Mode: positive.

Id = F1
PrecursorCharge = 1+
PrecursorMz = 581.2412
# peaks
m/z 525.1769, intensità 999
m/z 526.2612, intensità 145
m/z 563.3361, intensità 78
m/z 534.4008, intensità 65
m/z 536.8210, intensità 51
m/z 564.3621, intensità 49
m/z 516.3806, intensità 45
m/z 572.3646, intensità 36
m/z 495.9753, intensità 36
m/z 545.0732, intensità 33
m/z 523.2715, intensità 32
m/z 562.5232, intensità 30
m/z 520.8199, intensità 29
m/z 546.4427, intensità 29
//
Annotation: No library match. No confident formula. Mass differences fit C4H8 to 525.1769. It comes off at 998 s.

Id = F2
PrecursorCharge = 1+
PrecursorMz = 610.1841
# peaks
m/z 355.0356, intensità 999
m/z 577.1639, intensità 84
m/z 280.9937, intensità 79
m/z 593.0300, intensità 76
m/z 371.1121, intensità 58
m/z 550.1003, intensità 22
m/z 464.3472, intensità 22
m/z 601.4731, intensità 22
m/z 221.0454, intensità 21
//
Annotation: Reads as siloxane background ion. This scan alone may not settle the call. It comes off at 1008 s.

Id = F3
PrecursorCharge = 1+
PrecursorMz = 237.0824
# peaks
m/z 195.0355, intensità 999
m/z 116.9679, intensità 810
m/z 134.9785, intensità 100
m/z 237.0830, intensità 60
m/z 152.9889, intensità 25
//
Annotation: Likely calcium adduct ion: CaC8H21O3S+. It comes off at 1058 s.

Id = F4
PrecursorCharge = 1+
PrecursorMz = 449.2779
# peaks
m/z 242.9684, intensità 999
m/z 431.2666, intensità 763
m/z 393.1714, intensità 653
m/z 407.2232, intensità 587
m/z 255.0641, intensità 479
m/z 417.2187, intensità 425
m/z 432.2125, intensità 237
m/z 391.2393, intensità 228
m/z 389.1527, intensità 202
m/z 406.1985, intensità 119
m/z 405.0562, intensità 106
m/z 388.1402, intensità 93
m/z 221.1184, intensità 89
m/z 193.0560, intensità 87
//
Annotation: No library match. No confident formula. Mass differences fit H2O to 431.2666. It comes off at 1130 s.

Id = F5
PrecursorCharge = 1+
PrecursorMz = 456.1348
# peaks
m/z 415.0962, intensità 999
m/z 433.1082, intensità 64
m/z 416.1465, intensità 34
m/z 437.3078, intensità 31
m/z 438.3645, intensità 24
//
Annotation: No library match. Ranked ion formulas (unconfirmed): C16H26NO14+ (score 0.42, explains 56%). It comes off at 1131 s.

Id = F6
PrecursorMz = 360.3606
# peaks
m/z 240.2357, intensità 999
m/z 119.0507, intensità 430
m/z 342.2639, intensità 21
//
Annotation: Ion formula C25H46N+; adduct and structure open. This scan alone may not settle the call. It comes off at 1144 s.

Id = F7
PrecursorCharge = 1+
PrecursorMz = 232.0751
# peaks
m/z 232.0752, intensità 999 C16H10NO+ precursor
m/z 204.0803, intensità 216 C15H10N+ (CO lost)
m/z 105.0335, intensità 145 C7H5O+ (C9H5N lost)
m/z 177.0698, intensità 21 C14H9+ (C2HNO lost)
m/z 203.0725, intensità 17
m/z 174.1275, intensità 16
m/z 205.0746, intensità 6
m/z 222.0909, intensità 6
//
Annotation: [M+H-H2O]+ of C16H11NO2; a weak lead is 2-Cyano-3,3-diphenylacrylic acid, N#CC(C(=O)O)=C(c1ccccc1)c1ccccc1 or something close to it. Likely class: Benzene and substituted derivatives. It comes off at 1153 s.
Ranked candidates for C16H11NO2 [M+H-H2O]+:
- 2-Cyano-3,3-diphenylacrylic acid, N#CC(C(=O)O)=C(c1ccccc1)c1ccccc1, p=0.40
- none of these, p=0.60

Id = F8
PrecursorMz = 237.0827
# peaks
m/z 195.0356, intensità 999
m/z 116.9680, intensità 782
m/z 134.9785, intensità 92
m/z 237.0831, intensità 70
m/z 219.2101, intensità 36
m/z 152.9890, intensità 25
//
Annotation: Likely calcium adduct ion: CaC8H21O3S+. It comes off at 1183 s.

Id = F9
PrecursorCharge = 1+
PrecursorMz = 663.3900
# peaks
m/z 663.3923, intensità 999 C31H60NaO13+ precursor
m/z 501.3394, intensità 134 C25H50NaO8+ (C6H10O5 lost)
m/z 495.2638, intensità 16
m/z 184.0730, intensità 13
m/z 502.3431, intensità 12
m/z 551.3254, intensità 10
//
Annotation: C31H60NaO13+; most likely C31H60O13 as [M+Na]+. No structure assigned. It comes off at 1202 s.
Ranked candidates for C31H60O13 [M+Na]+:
- CCCCCCCCCCCCCCCCOCC(O)COC1OC(CO)C(O)C(OC2OC(CO)C(O)C(O)C2O)C1O, p=0.38
- CCCCCCCCCCCCCCCCOCC(O)COC1OC(CO)C(OC2OC(CO)C(O)C(O)C2O)C(O)C1O, p=0.08
- CCCCCCCCCCCCCCCCOC(COC1OC(C(O)CO)C(O)C1O)COC1OC(C(O)CO)C(O)C1O, p=0.06
- none of these, p=0.48

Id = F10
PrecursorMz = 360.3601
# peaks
m/z 360.3619, intensità 999 C25H46N+ precursor
m/z 119.0855, intensità 625 C9H11+
m/z 240.2682, intensità 179 C16H34N+ (C9H12 lost)
m/z 136.1120, intensità 44 C9H14N+
m/z 242.2840, intensità 25 C16H36N+ (C9H10 lost)
m/z 91.0543, intensità 21
m/z 268.2993, intensità 16
//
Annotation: Ion formula probably C25H46N+. This scan alone may not settle the call. It comes off at 1220 s.

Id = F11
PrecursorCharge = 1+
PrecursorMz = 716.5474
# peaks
m/z 133.0857, intensità 999 C6H13O3+
m/z 177.1118, intensità 270 C8H17O4+
m/z 184.0730, intensità 138 C9H12O4+•
m/z 117.0909, intensità 129 C6H13O2+
m/z 97.1011, intensità 64 C7H13+
m/z 191.1428, intensità 56 C13H19O+
m/z 131.0705, intensità 53 C6H11O3+
m/z 111.1166, intensità 41 C8H15+
m/z 364.2275, intensità 39
m/z 192.1470, intensità 30
m/z 221.1372, intensità 28
m/z 175.0962, intensità 22
//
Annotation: [M+NH4]+ of C36H74O12; a weak lead is CCCCCCCCCCCCCCOCCOCCOCCOCCOCCOCCOCCOCCOCCOCCOCCO or something close to it. Likely class: Organooxygen compounds. It comes off at 1226 s.
Ranked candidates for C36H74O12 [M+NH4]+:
- CCCCCCCCCCCCCCOCCOCCOCCOCCOCCOCCOCCOCCOCCOCCOCCO, p=0.51
- none of these, p=0.49

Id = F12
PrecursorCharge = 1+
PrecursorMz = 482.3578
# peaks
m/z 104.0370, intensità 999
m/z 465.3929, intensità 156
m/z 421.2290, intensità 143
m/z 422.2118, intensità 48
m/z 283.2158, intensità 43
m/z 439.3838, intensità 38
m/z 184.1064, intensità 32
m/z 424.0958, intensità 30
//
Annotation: Ion formula C24H53NO6P+; adduct and structure open. This scan alone may not settle the call. Some main peaks are unassigned, so the spectrum may be mixed. It comes off at 1233 s.

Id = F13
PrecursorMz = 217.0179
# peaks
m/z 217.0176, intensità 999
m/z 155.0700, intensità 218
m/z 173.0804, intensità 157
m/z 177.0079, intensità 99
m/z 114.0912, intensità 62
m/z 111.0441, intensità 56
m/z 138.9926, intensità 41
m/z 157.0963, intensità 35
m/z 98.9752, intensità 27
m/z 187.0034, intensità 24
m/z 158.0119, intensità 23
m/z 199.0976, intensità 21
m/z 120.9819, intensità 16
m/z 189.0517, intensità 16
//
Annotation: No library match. No confident formula. By mass alone: 111.0441 C6H7O2+. It comes off at 1422 s.

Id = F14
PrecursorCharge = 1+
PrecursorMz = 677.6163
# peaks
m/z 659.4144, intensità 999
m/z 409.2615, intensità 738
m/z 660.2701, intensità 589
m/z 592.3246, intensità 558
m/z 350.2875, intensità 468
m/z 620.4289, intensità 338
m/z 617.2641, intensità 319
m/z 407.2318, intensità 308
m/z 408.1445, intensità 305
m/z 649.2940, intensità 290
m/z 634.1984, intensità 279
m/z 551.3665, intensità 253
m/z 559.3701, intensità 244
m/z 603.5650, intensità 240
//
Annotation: Ion formula probably C40H82N2NaO4+. This ion alone may not settle the call. It comes off at 1568 s.

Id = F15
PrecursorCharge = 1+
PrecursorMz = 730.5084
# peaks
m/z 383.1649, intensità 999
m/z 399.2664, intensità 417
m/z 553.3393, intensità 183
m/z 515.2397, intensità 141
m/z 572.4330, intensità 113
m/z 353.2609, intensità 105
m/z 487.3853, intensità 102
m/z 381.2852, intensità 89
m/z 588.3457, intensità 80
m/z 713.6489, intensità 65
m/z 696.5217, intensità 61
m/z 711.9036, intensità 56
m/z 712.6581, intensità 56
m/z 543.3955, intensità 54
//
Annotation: Ion formula probably C39H72NO11+. This scan alone may not settle the call. It comes off at 1571 s.

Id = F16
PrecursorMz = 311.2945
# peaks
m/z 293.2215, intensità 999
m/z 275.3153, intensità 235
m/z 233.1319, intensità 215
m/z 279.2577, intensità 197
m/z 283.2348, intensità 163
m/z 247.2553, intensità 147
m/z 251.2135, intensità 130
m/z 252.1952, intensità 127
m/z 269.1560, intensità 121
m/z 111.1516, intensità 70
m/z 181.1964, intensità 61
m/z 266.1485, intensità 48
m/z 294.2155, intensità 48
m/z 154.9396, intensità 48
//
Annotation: Ion formula probably C20H39O2+. It comes off at 1582 s.

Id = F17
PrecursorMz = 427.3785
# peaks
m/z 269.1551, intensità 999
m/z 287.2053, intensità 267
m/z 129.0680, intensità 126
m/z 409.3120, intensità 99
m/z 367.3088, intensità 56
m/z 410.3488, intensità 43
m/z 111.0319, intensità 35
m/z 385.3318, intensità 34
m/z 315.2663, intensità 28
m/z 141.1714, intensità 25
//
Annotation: Ion formula C26H51O4+; adduct and structure open. This scan alone may not settle the call. Some main peaks are unassigned, so the spectrum may be mixed. It comes off at 1728 s.

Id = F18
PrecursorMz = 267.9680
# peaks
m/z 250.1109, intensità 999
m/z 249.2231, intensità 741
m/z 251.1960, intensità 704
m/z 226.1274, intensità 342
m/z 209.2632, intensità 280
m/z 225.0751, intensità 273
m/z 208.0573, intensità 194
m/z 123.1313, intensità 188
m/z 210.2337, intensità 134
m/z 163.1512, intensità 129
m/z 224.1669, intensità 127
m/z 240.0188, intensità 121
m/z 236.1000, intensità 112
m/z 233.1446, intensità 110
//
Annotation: Reads as inorganic or metal-containing ion. This scan alone may not settle the call. It comes off at 1736 s.

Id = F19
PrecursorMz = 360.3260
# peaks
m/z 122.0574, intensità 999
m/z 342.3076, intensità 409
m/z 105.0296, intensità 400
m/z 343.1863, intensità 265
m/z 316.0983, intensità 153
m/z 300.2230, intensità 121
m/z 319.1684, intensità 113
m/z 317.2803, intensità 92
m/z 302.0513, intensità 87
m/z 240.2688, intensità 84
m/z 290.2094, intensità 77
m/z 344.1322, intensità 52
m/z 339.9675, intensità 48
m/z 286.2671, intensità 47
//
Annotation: Ion formula C24H42NO+; adduct and structure open. This scan alone may not settle the call. It comes off at 1760 s.

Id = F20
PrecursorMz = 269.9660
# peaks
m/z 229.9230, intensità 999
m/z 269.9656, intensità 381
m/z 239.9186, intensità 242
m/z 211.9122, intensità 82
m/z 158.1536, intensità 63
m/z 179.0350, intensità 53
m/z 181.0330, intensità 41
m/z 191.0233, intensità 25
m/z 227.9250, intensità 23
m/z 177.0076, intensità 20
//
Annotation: Reads as inorganic or metal-containing ion. It comes off at 1760 s.

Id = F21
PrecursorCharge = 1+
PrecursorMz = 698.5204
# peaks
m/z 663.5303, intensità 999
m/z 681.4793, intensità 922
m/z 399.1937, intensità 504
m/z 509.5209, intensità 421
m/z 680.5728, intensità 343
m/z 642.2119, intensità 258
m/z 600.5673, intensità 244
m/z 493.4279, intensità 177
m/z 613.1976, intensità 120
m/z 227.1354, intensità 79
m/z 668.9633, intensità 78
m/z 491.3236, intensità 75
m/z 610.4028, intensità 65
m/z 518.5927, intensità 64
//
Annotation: Ion formula probably C39H72NO9+. This scan alone may not settle the call. Some main peaks are unassigned, so the spectrum may be mixed. It comes off at 1763 s.

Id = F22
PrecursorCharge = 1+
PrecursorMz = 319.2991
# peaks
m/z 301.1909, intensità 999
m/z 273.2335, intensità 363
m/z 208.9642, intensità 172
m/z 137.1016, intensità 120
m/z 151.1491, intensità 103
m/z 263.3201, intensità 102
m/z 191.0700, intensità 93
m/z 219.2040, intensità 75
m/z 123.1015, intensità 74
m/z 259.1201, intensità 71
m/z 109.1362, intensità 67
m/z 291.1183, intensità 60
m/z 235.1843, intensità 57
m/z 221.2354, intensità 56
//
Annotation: Ion formula C22H39O+; adduct and structure open. This scan alone may not settle the call. Some main peaks are unassigned, so the spectrum may be mixed. It comes off at 1769 s.

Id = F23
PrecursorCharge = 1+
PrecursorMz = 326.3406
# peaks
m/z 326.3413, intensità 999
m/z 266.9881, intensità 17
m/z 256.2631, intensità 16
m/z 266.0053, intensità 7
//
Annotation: Ion formula probably C21H44NO+. It comes off at 1835 s.

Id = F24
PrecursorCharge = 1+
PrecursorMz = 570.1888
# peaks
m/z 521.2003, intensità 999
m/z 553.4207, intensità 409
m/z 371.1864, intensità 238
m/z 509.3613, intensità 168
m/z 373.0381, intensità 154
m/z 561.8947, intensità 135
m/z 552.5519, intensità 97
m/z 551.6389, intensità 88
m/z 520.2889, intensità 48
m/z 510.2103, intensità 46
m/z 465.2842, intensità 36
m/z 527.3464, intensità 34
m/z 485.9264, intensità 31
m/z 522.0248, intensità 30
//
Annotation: Ion formula probably C28H32N3O8S+. It comes off at 1871 s.

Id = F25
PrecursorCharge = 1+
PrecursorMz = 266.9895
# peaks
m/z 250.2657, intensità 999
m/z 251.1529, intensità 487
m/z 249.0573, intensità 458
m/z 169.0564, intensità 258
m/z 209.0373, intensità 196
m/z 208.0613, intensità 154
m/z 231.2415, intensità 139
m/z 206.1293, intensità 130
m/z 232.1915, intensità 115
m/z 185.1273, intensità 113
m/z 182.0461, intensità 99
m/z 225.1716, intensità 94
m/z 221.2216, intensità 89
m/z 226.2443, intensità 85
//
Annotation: Reads as inorganic or metal-containing ion. This scan alone may not settle the call. It comes off at 1905 s.

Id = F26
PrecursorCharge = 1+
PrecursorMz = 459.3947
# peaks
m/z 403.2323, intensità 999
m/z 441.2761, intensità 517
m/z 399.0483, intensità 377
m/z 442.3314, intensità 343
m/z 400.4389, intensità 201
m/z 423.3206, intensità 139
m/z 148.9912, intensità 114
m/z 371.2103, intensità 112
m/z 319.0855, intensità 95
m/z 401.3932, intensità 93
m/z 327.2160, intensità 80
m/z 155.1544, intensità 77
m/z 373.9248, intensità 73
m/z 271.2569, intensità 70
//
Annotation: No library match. No confident formula. By mass alone: 155.1544 C9H19N2+. It comes off at 1938 s.

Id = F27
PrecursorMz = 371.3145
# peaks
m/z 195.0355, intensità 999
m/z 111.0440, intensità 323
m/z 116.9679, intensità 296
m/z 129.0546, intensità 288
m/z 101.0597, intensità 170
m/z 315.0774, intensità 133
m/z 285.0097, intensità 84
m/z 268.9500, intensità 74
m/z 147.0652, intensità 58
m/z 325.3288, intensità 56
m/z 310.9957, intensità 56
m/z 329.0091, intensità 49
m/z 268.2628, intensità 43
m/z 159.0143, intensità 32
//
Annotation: Ion formula C22H43O4+; adduct and structure open. Some main peaks are unassigned, so the spectrum may be mixed. It comes off at 2012 s.

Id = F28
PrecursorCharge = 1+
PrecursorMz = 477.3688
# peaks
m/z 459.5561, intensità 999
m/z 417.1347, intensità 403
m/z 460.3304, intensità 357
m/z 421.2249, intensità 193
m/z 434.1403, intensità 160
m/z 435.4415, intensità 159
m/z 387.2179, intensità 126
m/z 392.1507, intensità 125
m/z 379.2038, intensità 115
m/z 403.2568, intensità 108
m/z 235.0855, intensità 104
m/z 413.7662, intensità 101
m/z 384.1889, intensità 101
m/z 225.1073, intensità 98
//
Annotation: Ion formula probably C28H49N2O4+. This scan alone may not settle the call. It comes off at 2043 s.

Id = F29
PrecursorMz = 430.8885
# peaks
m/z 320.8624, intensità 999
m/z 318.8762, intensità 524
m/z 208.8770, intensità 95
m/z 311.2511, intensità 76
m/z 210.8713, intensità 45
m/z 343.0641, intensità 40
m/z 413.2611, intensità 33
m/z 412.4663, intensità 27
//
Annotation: Reads as inorganic or metal-containing ion. This scan alone may not settle the call. It comes off at 2062 s.

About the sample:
Sample origin: Homo sapiens
Acquired on: LTQ Orbitrap Velos
Run details: material: cultured lung cells, lipid extract; time: 36 h; extract: MPLEx chloroform/methanol, organic phase (lipids); treatment: pandemic H1N1 influenza virus (Cal04); method: lipidomics LC-MS/MS, positive mode, C18 column, LTQ Orbitrap Velos; strain: Calu-3
Dataset: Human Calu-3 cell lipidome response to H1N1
